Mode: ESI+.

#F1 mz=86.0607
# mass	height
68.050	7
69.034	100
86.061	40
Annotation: Mass differences fit NH3 to 69.034. By mass alone: 69.034 C4H5O+. No confident formula. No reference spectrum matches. RT = 579 s Collision energy 35.

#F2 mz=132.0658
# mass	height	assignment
60.045	3
68.050	6	C4H6N+ (loss of CH2O2 + H2O)
69.071	3
74.024	5	C2H4NO2+ (loss of C3H6O)
84.045	3
85.049	5
86.061	30	C4H8NO+ (loss of CH2O2)
86.097	4
87.056	8
90.056	100	C3H8NO2+ (loss of C2H2O)
114.067	3
114.092	4
Annotation: Likely N-acetylalanine, CC(=O)NC(C)C(=O)O (C5H9NO3, [M+H]+). Likely class: Carboxylic acids and derivatives. The spectrum may be mixed. RT = 580 s Collision energy 35.
Candidates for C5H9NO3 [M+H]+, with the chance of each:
N-acetylalanine, CC(=O)NC(C)C(=O)O 0.73
something else 0.27

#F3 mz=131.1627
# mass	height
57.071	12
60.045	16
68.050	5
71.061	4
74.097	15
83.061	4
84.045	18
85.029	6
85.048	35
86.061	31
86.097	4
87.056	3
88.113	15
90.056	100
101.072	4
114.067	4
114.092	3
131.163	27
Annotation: Best ion formula, uncertain: C8H20N+. The selected precursor is its M+1 isotope peak. The spectrum may be mixed. RT = 580 s Collision energy 35.

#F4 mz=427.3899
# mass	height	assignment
70.066	62	C4H8N+
84.045	14	C4H6NO+
84.082	9	C5H10N+
90.056	100	C3H8NO2+
102.056	11	C4H8NO2+
127.087	14	C6H11N2O+
129.103	9	C6H13N2O+
136.062	24
141.066	15	C6H9N2O2+
155.082	12	C7H11N2O2+
157.109	7
159.076	15	C6H11N2O3+
175.119	14
187.072	19
205.876	10
255.145	9
278.148	14
329.194	18
Annotation: Tentatively the lipid FA 22:1 amide of alanine (C25H47NO3, [M+NH4]+). RT = 581 s Collision energy 35.

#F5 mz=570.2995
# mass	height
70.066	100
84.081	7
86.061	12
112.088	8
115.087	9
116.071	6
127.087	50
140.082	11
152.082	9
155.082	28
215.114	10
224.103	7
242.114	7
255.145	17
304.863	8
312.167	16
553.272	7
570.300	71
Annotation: By mass alone: 155.082 C7H11N2O2+, 152.082 C7H10N3O+, 140.082 C6H10N3O+, 127.087 C6H11N2O+, 116.071 C5H10NO2+, 115.087 C5H11N2O+, 112.088 C5H10N3+, 86.061 C4H8NO+, 84.081 C5H10N+, 70.066 C4H8N+. Often a marker: 70.066 (proline immonium); isomers are possible. Tentative formulas, best first: C22H44N5O12+ (93% of fragment height). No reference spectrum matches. RT = 582 s Collision energy 35.

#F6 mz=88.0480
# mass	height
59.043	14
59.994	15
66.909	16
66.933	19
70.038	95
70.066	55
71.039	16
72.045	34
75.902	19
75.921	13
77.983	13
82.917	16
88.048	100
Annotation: Mass differences fit H2O to 70.038. No confident formula. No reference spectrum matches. The spectrum may be mixed. RT = 582 s Collision energy 35.

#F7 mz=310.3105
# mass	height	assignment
57.071	53	C4H9+
69.071	80	C5H9+
81.071	37	C6H9+
83.086	64	C6H11+
84.081	65	C5H10N+
95.086	49	C7H11+
97.102	61	C7H13+
109.102	36	C8H13+
111.117	34	C8H15+ (loss of C12H25NO)
130.050	36
148.061	50
160.061	39
226.071	93
274.093	81
275.274	50	C20H35+ (loss of H2O + NH3)
292.103	100
293.284	34	C20H37O+ (loss of NH3)
310.311	94	C20H40NO+ (precursor)
Annotation: Composition C20H40NO+; not identified further. RT = 582 s Collision energy 35.

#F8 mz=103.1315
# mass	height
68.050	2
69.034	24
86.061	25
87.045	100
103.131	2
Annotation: No confident formula. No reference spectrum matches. RT = 583 s Collision energy 35.

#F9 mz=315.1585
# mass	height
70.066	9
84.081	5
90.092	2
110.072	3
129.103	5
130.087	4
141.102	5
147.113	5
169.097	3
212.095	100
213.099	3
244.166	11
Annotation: By mass alone: 129.103 C6H13N2O+, 84.081 C5H10N+, 70.066 C4H8N+. No confident formula. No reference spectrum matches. RT = 583 s Collision energy 35.

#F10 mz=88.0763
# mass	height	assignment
51.023	1
70.038	2
70.066	4	C4H8N+ (loss of H2O)
71.039	1
72.045	1	C3H6NO+ (loss of CH4)
80.902	1
88.076	100	C4H10NO+ (precursor)
Annotation: Likely formula C4H9NO ([M+H]+, ion C4H10NO+). RT = 583 s Collision energy 35.

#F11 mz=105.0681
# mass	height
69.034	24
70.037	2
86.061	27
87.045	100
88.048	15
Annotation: No confident formula. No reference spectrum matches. The spectrum may be mixed. RT = 583 s Collision energy 35.

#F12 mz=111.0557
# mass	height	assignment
70.066	3
75.991	2
79.019	3
82.053	28
83.061	53	C4H7N2+ (loss of CO)
93.045	7	C5H5N2+ (loss of H2O)
95.061	5
111.056	100	C5H7N2O+ (precursor)
Annotation: Likely formula C5H6N2O ([M+H]+, ion C5H7N2O+). Likely class: Azoles. RT = 584 s Collision energy 35.
Candidates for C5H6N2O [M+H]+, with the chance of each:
Imidazole-4-acetaldehyde, O=CCc1c[nH]cn1 0.20
something else 0.80

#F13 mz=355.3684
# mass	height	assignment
57.071	26	C4H9+
69.071	46	C5H9+
70.066	96	C4H8N+
81.071	34	C6H9+
83.086	57	C6H11+
85.102	25	C6H13+
91.058	35
95.086	40	C7H11+
97.102	41	C7H13+
110.071	44
121.102	29	C9H13+
128.107	23	C7H14NO+
135.117	28	C10H15+
149.132	35	C11H17+
285.009	33
303.306	42
321.315	39
338.343	100	C22H44NO+ (loss of NH3)
Annotation: Tentatively the lipid FA 22:1 amide (C22H43NO, [M+NH4]+). RT = 584 s Collision energy 35.

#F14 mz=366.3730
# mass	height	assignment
57.071	52	C4H9+
69.071	95	C5H9+
70.066	67	C4H8N+
72.082	51	C4H10N+
81.071	61	C6H9+
83.086	67	C6H11+
84.082	59	C5H10N+
86.097	52	C5H12N+
95.086	100	C7H11+
97.102	79	C7H13+
109.102	62	C8H13+
121.102	96	C9H13+
129.103	63
135.117	80	C10H15+
163.148	52	C12H19+
331.337	58	C24H43+ (loss of H2O + NH3)
349.346	86
366.374	94	C24H48NO+ (precursor)
Annotation: Tentatively the lipid FA 24:1 amide (C24H47NO, [M+H]+). RT = 584 s Collision energy 35.

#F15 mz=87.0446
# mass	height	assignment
61.899	2
61.932	2
61.944	3
68.050	5
69.034	91	C4H5O+ (loss of H2O)
69.960	2
70.038	7
70.066	3
72.983	2
87.045	100	C4H7O2+ (precursor)
Annotation: Best ion formula, uncertain: C4H7O2+. RT = 585 s Collision energy 35.

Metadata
Source: Bacteroides thetaiotaomicron
Instrument: Thermo Q-Exactive HF
Study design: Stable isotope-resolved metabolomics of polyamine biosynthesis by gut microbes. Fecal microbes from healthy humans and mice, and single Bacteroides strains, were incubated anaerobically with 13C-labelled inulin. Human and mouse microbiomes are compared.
Material: microbial cells
Time: 24 h
Method: HILIC-HRMS
Treatment: 13C-labelled inulin tracer
Strain: ATCC 29148
Project: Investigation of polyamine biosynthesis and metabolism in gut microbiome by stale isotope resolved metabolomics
